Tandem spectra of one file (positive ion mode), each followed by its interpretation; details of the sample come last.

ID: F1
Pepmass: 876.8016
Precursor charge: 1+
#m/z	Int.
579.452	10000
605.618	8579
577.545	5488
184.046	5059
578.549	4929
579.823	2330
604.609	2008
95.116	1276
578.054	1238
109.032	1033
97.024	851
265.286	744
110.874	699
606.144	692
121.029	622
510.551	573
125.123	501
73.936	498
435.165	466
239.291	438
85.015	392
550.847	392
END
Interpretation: Best ion formula, uncertain: C55H106NO6+. RT = 48.1 min

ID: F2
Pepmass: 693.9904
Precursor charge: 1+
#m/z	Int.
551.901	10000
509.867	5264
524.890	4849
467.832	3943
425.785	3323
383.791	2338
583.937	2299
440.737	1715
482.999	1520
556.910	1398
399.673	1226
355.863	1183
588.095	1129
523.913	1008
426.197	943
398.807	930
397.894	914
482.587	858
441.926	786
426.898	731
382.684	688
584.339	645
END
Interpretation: Reads as inorganic or metal-containing ion. RT = 48.1 min

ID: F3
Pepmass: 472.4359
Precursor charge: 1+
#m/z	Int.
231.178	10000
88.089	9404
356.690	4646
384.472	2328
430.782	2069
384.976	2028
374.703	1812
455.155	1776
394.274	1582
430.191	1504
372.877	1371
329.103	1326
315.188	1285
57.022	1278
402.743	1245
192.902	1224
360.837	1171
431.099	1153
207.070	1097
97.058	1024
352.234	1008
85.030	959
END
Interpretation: Best ion formula, uncertain: C28H58NO4+. This scan alone may not settle the call. Much of the strong signal is not assigned to this ion. RT = 48.1 min

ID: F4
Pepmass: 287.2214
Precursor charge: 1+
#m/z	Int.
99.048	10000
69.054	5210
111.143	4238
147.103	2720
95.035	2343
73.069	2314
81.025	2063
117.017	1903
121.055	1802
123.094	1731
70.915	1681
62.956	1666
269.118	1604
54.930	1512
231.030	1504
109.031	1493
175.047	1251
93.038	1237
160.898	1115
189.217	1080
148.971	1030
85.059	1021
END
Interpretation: Best ion formula, uncertain: C16H31O4+. This scan alone may not settle the call. Much of the strong signal is not assigned to this ion. RT = 48.1 min

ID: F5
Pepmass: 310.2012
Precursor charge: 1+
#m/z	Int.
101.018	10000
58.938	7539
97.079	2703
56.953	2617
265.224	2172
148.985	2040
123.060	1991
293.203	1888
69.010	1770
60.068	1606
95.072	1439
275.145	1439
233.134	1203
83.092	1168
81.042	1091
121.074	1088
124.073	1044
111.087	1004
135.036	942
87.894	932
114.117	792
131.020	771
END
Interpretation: Best ion formula, uncertain: C17H28NO4+. Much of the strong signal is not assigned to this ion. RT = 48.1 min

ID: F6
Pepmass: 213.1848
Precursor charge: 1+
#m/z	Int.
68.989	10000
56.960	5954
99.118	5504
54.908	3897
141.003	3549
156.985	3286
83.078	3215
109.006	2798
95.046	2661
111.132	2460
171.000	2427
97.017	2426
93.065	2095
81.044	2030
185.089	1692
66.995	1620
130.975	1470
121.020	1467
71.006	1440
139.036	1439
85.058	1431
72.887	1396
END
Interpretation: Best ion formula, uncertain: C13H25O2+. Much of the strong signal is not assigned to this ion. RT = 48.1 min

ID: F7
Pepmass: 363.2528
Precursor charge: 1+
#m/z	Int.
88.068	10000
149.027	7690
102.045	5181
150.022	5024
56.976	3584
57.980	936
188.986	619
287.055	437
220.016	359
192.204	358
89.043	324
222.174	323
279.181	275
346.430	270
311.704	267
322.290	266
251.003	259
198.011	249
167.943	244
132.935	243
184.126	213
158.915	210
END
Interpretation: Best ion formula, uncertain: C22H35O4+. Much of the strong signal is not assigned to this ion. RT = 48.1 min

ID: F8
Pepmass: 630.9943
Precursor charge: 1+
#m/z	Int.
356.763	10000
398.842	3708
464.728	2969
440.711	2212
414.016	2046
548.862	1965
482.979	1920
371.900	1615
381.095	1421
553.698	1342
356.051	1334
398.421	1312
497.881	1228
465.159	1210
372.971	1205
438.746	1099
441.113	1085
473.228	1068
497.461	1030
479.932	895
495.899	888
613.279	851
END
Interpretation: Reads as inorganic or metal-containing ion. RT = 48.1 min

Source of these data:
Source: Homo sapiens
Instrument: Orbitrap Eclipse
Method: MS/MS in quadrupole linear ion trap
Material: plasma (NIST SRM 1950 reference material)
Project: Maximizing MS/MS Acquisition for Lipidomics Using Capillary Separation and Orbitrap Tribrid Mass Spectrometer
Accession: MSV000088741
